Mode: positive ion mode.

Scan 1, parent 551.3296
S 50-100%: 551.328 [C33H44FN2O4+ (precursor)]
M 15-50%: 449.253 [C29H34FO3+ (C4H10N2O lost)] / 549.312
W 0-15%: 337.110 / 451.278 / 452.274 [C32H35FN+ (CH9NO4 lost)] / 477.255 [C29H34FN2O3+ (C4H10O lost)] / 495.268 [C29H36FN2O4+ (C4H8 lost)] / 519.315 / 548.360 / 549.384
Best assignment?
C33H44FN2O4+; most likely C33H43FN2O4 as [M+H]+. No structure assigned. This scan alone may not settle the call. RT = 8.4 min.
Candidates for C33H43FN2O4 [M+H]+, with the chance of each: Cc1nc2c(cc(C3CCC(C)(C)CC3)n2C)c(-c2cc(F)c3c(c2C)CCCO3)c1C(OC(C)(C)C)C(=O)O: 0.27; other: 0.73

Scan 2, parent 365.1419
S 50-100%: 365.141 [C22H21O5+ (precursor)]
W 0-15%: 83.089 / 95.087 [C7H11+] / 105.070 [C8H9+] / 107.088 / 109.103 / 119.087 [C9H11+] / 131.089 / 133.103 [C10H13+] / 145.104 / 147.121 / 157.101 [C12H13+] / 159.119 [C12H15+] / 199.151 / 243.104 [C15H15O3+ (C7H6O2 lost)]
Which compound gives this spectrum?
Tentative composition C22H21O5+. RT = 8.7 min

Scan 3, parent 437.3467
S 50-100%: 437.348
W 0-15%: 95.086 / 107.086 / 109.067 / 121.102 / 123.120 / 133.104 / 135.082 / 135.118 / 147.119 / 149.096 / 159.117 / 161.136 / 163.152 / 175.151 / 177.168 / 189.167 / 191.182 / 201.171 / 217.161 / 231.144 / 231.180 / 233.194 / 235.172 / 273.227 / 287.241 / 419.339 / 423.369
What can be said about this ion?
The ion is C30H45O2+. This scan alone may not settle the call. RT = 8.9 min

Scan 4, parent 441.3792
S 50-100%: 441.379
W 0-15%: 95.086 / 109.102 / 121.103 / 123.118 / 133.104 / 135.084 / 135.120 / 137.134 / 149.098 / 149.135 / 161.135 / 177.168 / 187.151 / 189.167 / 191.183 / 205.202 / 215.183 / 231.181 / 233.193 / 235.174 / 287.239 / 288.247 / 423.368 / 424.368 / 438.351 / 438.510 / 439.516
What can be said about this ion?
Neutral losses: H2O to 423.368. Fragments with one fitting formula: 137.134 C10H17+, 123.118 C9H15+, 121.103 C9H13+, 109.102 C8H13+. Formula: undetermined. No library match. RT = 8.9 min

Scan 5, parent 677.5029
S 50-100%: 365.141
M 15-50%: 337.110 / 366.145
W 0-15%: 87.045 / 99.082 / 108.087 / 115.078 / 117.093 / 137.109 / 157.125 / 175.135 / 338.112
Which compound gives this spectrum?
Tentative composition C37H70N2NaO7+. This scan alone may not settle the call. RT = 9.0 min

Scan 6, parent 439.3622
S 50-100%: 439.361 [C30H47O2+ (precursor)]
W 0-15%: 109.102 [C8H13+] / 119.088 / 121.104 / 133.105 / 135.118 [C10H15+] / 147.116 [C11H15+] / 149.098 [C10H13O+] / 177.128 [C12H17O+] / 233.193 [C16H25O+] / 287.241 [C20H31O+ (C10H16O lost)] / 301.221 / 315.230 [C21H31O2+ (C9H16 lost)]
Identity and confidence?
C30H47O2+; most likely C30H46O2 as [M+H]+. No structure assigned. This scan alone may not settle the call. RT = 9.1 min.
Candidates for C30H46O2 [M+H]+, with the chance of each: Olean-12-ene-3,11-dione, CC1(C)CCC2(C)CCC3(C)C(=CC(=O)C4C5(C)CCC(=O)C(C)(C)C5CCC43C)C2C1: 0.24; CC1CCC2(C)CCC3(C)C(=CC(=O)C4C5(C)CCC(=O)C(C)(C)C5CCC43C)C2C1C: 0.13; CC1(CO)CCC2(C)CCC3(C)C(=CC(=O)C4C5(C)CC=CC(C)(C)C5CCC43C)C2C1: 0.10; other: 0.53

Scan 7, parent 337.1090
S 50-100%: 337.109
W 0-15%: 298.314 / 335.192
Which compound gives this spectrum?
Tentative composition C18H18NaO5+. This scan alone may not settle the call. RT = 9.1 min

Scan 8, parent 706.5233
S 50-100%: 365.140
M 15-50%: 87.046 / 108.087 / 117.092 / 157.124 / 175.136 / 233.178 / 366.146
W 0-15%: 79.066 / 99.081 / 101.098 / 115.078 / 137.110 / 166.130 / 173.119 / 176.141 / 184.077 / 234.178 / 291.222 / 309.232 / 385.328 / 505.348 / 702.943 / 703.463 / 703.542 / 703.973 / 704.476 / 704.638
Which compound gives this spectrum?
Tentative composition C41H73NO6P+. This ion alone may not settle the call. RT = 9.2 min

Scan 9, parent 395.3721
S 50-100%: 133.103 [C10H13+] / 145.102 [C11H13+] / 147.119 / 159.119 [C12H15+] / 395.372 [C29H47+ (precursor)]
M 15-50%: 105.071 [C8H9+] / 107.085 [C8H11+] / 109.103 [C8H13+] / 117.071 [C9H9+] / 119.087 [C9H11+] / 123.119 / 131.088 / 157.103 [C12H13+] / 160.123 / 161.134 [C12H17+] / 173.134 [C13H17+] / 199.150 [C15H19+ (C14H28 lost)] / 213.165 [C16H21+ (C13H26 lost)]
W 0-15%: 81.071 [C6H9+] / 95.086 [C7H11+] / 135.117 [C10H15+] / 143.088 / 146.109 / 149.135 [C11H17+] / 185.137 / 227.184 / 241.199 / 255.215
Which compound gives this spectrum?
Tentative composition C29H47+. This scan alone may not settle the call. RT = 9.2 min.
Candidates, with the chance of each: Ikshusterol, CCC(CCC(C)C1CCC2C3C(O)C=C4CC(O)CCC4(C)C3CCC12C)C(C)C as [M+H-2H2O]+: 0.13; Stigmast-4-ene-3,6-diol, CCC(CCC(C)C1CCC2C3CC(O)C4=CC(O)CCC4(C)C3CCC12C)C(C)C as [M+H-2H2O]+: 0.03; CCC(CCC(C)C1CCC2C3C=CC4=CC=CCC4(C)C3CCC12C)C(C)C as [M+H]+: 0.03; other: 0.81

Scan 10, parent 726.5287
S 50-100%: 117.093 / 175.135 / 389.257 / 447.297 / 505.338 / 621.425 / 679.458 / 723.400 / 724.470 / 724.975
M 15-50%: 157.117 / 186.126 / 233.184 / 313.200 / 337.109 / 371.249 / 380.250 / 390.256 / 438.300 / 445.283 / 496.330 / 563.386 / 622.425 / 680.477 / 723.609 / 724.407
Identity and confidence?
Tentative composition C41H75NO7P+. The selected precursor is its M+2 isotope peak. RT = 9.2 min

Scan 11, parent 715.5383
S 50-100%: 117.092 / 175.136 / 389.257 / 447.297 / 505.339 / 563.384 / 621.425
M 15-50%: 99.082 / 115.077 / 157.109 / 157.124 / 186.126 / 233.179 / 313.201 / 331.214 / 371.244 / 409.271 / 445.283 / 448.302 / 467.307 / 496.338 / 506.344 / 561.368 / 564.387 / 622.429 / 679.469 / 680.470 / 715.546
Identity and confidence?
Fragments with one fitting formula: 157.124 C9H17O2+. Tentative formulas, best first: C39H76N2O7P+, score 0.10. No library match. RT = 9.2 min

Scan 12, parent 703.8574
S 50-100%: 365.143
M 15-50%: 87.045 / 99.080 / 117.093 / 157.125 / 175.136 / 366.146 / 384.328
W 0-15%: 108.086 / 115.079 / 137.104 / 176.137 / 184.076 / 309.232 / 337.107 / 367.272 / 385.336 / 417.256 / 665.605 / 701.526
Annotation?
Fragments with one fitting formula: 117.093 C6H13O2+, 87.045 C4H7O2+. Formula: undetermined. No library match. RT = 9.3 min

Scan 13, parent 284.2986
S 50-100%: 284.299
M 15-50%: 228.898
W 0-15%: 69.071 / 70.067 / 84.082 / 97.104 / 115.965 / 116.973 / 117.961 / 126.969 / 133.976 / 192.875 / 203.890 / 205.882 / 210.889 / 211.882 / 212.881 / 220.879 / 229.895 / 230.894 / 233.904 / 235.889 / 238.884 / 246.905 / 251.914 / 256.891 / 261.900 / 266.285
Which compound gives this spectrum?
Reads as inorganic or metal-containing ion. RT = 9.3 min

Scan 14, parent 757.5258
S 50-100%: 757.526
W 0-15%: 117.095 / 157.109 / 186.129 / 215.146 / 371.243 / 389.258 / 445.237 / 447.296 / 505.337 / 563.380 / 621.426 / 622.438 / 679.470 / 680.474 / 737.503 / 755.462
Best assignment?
Tentative composition C42H75N2NaO6P+. This ion alone may not settle the call. RT = 9.4 min

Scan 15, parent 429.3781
S 50-100%: 429.377 [C29H49O2+ (precursor)]
M 15-50%: 411.367 [C29H47O+ (H2O lost)]
W 0-15%: 81.071 [C6H9+] / 95.086 [C7H11+] / 107.087 [C8H11+] / 109.104 / 119.087 [C9H11+] / 121.104 / 123.118 [C9H15+] / 133.102 [C10H13+] / 135.119 / 145.104 / 147.118 [C11H15+] / 149.098 [C10H13O+] / 149.134 [C11H17+] / 157.103 [C12H13+] / 159.119 [C12H15+] / 163.114 [C11H15O+] / 173.135 [C13H17+] / 175.114 / 177.131 / 185.135 / 189.129 [C13H17O+] / 229.161 [C16H21O+] / 253.198 / 393.357 [C29H45+ (2 H2O lost)] / 394.361 / 412.371
Annotation?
Tentatively CCC(CCC(C)C1CCC2C3C(=O)C=C4CC(O)CCC4(C)C3CCC12C)C(C)C or a related isomer (C29H48O2, [M+H]+). RT = 9.4 min.
Candidates for C29H48O2 [M+H]+, with the chance of each: CCC(CCC(C)C1CCC2C3C(=O)C=C4CC(O)CCC4(C)C3CCC12C)C(C)C: 0.24; 6alpha-hydroxystigmast-4-en-3-one, CCC(CCC(C)C1CCC2C3CC(O)C4=CC(=O)CCC4(C)C3CCC12C)C(C)C: 0.10; CCC(CCC(C)C1CCC2C3C(C=O)=C4CC(O)CCC4(C)C3CCC12C)C(C)C: 0.05; other: 0.61

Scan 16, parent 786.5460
S 50-100%: 786.547 [C44H78NNaO7P+ (precursor)]
W 0-15%: 117.093 [C6H13O2+] / 175.136 / 186.126 / 215.144 [C15H19O+] / 233.180 / 337.108 / 389.258 / 447.302 / 505.335 / 563.386 / 564.379 / 621.421 / 679.464 / 737.506
What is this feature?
Tentatively the lipid PC O-36:6 (C44H78NO7P, [M+Na]+). This ion alone may not settle the call. RT = 9.6 min

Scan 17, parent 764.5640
S 50-100%: 108.087 / 117.092 [C6H13O2+] / 157.125 / 175.136
M 15-50%: 87.046 / 99.082 [C6H11O+] / 115.077 [C6H11O2+] / 137.109 / 166.130 / 233.178
W 0-15%: 59.053 / 101.095 [C6H13O+] / 118.095 / 135.101 [C6H15O3+] / 158.130 / 159.138 [C9H19O2+] / 176.140 / 195.151 / 215.167 / 234.187 [C15H24NO+] / 251.184 / 291.222 / 309.231 / 337.104 / 349.261 / 367.271 / 425.319 [C25H46O3P+] / 483.357 [C28H52O4P+]
What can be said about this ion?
Tentatively the lipid PC O-36:6 (C44H78NO7P, [M+H]+). This scan alone may not settle the call. RT = 9.6 min

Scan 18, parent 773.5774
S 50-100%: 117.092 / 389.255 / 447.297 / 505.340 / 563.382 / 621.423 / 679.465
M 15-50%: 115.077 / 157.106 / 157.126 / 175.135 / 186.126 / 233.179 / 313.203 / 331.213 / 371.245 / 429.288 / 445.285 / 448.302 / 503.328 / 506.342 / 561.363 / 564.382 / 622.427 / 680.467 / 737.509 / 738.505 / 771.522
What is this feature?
Fragments with one fitting formula: 115.077 C6H11O2+. Formula: undetermined. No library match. RT = 9.6 min

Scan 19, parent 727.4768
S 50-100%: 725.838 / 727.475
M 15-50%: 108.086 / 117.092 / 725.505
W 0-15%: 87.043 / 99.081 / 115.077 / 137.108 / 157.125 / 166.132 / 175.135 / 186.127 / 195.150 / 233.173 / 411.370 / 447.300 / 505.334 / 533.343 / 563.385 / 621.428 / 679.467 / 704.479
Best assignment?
Fragments with one fitting formula: 115.077 C6H11O2+, 87.043 C4H7O2+. Formula: undetermined. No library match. RT = 9.6 min

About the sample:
Organism: Homo sapiens
Acquired on: maXis
Preparation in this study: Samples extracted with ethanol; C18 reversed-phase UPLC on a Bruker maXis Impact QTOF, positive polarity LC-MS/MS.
Sample: material: skin swab; clinical group: healthy late preterm infant; method: C18 RP-UPLC maXis Impact positive mode
